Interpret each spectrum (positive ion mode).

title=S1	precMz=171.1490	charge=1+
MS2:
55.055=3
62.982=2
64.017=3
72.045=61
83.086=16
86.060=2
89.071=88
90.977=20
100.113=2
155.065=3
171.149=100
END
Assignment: [M+H]+ of C9H18N2O, probably 3-Cyclohexyl-1,1-dimethylurea, CN(C)C(=O)NC1CCCCC1. (p = 0.71). RT = 400 s.
Chance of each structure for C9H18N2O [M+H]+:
- 3-Cyclohexyl-1,1-dimethylurea, CN(C)C(=O)NC1CCCCC1 (0.71)
- other (0.29)
Assigned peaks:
- 171.149 C9H19N2O+ precursor
- 89.071 C3H9N2O+ (loss of C6H10)
- 83.086 C6H11+ (*C1CCCCC1)
- 72.045 C3H6NO+ (loss of C6H13N)

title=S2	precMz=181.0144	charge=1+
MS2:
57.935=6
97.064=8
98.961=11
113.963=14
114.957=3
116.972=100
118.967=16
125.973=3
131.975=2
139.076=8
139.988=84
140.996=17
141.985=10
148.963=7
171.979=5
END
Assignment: Likely inorganic or metal-containing ion. (p = 0.80). RT = 400 s

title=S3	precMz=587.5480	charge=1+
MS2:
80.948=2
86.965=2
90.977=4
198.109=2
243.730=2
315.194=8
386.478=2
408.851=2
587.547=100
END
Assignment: Likely inorganic or metal-containing ion. (p = 0.80). RT = 402 s

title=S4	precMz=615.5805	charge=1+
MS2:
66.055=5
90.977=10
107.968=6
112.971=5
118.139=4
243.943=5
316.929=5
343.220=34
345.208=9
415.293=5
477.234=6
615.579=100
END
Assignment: Best ion formula, uncertain: C38H76N2NaO2+. This ion alone may not settle the call. RT = 402 s

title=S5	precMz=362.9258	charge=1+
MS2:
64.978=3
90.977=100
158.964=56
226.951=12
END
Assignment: Probably not a sample metabolite as such: salt cluster ion, C5H5O10Na6+. (p = 0.94). RT = 402 s

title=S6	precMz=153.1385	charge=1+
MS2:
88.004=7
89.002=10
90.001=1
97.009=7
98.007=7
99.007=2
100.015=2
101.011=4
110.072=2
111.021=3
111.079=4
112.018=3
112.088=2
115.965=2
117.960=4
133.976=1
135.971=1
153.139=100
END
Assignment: Ion formula C9H17N2+; adduct and structure open. This ion alone may not settle the call. RT = 403 s

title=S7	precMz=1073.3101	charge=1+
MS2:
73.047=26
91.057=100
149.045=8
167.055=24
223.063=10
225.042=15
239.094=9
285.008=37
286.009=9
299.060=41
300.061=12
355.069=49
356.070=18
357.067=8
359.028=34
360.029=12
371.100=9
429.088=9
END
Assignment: Likely siloxane background ion. (p = 0.95). RT = 404 s

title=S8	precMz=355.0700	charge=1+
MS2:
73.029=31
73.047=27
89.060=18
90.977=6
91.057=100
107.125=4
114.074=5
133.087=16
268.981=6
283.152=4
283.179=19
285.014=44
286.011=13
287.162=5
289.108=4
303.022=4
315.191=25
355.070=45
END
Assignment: No annotation. RT = 407 s

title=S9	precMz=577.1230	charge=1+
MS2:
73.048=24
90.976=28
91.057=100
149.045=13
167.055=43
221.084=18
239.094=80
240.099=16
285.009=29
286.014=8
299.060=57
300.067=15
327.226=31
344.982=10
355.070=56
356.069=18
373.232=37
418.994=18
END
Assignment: Likely siloxane background ion. (p = 0.95). RT = 407 s

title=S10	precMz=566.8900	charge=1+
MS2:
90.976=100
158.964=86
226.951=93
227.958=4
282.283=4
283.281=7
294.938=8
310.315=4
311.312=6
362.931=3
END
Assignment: Likely inorganic or metal-containing ion. (p = 0.80). RT = 409 s

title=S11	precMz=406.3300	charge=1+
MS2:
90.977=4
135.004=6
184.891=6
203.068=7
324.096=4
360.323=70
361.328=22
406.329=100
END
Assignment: Best ion formula, uncertain: C25H44NO3+. A better scan would help confirm this. RT = 410 s

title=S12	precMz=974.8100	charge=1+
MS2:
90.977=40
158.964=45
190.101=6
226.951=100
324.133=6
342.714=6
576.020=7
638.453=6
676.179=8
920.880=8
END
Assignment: Probably not a sample metabolite as such: salt cluster ion, C14H10O24F6Na13+. (p = 0.88). RT = 411 s

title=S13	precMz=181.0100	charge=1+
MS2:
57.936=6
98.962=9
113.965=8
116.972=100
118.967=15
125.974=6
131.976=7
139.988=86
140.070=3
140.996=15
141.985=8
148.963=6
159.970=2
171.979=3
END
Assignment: Likely inorganic or metal-containing ion. A better scan would help confirm this. (p = 0.76). RT = 412 s

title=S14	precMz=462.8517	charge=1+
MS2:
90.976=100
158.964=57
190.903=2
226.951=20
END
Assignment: Probably not a sample metabolite as such: salt cluster ion, C4H8O10Cl2Na6K+. (p = 0.87). RT = 412 s

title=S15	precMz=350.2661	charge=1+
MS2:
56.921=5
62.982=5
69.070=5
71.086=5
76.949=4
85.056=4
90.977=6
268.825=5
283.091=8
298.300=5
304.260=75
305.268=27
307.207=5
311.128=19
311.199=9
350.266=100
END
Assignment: Neutral losses: CH2O2 to 304.260. RT = 412 s

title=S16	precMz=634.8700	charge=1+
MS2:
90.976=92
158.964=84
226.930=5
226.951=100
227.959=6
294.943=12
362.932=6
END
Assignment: Likely inorganic or metal-containing ion. (p = 0.80). RT = 414 s

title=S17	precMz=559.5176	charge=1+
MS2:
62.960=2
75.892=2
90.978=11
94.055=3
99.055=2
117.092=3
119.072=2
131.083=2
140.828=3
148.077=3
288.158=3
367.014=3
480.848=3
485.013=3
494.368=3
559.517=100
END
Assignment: Likely inorganic or metal-containing ion. A better scan would help confirm this. (p = 0.78). RT = 415 s

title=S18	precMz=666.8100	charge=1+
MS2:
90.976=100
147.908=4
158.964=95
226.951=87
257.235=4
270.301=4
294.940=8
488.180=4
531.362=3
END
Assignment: Likely inorganic or metal-containing ion. (p = 0.80). RT = 415 s

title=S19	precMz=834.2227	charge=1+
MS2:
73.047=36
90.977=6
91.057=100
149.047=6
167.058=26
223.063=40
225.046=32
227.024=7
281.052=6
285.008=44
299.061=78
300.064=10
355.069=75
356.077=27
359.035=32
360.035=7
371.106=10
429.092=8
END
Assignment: Likely siloxane background ion. (p = 0.95). RT = 416 s

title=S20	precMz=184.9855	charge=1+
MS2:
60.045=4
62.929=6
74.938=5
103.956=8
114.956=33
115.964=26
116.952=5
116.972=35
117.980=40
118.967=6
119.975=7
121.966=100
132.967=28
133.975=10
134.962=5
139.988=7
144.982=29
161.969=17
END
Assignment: Likely inorganic or metal-containing ion. (p = 0.80). RT = 417 s

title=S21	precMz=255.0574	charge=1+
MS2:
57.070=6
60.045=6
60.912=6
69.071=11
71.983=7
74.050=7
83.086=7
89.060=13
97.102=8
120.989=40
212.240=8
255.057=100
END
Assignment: Unassigned. RT = 417 s

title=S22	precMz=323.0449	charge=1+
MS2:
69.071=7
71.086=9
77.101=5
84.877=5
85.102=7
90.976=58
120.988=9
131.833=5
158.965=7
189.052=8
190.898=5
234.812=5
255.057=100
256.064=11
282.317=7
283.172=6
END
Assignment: No annotation. RT = 417 s

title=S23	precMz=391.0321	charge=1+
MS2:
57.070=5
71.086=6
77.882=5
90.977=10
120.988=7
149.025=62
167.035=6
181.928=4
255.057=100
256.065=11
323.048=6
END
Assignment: Not annotated. RT = 417 s

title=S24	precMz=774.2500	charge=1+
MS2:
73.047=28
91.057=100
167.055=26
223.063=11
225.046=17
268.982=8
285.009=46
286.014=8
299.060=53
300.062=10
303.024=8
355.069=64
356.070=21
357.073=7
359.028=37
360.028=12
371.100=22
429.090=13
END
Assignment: Likely siloxane background ion. (p = 0.95). RT = 418 s

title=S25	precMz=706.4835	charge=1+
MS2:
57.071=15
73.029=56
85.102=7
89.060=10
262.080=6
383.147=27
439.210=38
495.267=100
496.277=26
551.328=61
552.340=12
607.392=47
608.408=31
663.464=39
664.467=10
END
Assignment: Not annotated. RT = 418 s

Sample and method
Instrument: Q Exactive
Preparation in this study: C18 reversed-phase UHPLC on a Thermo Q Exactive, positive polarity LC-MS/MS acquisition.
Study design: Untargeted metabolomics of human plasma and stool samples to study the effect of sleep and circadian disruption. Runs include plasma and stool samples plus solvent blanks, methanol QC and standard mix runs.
Sample metadata: run type: pooled QC; method: C18 RP-UHPLC, positive mode, Q Exactive
Title: ONR HumanStudy
Tags: Sleep
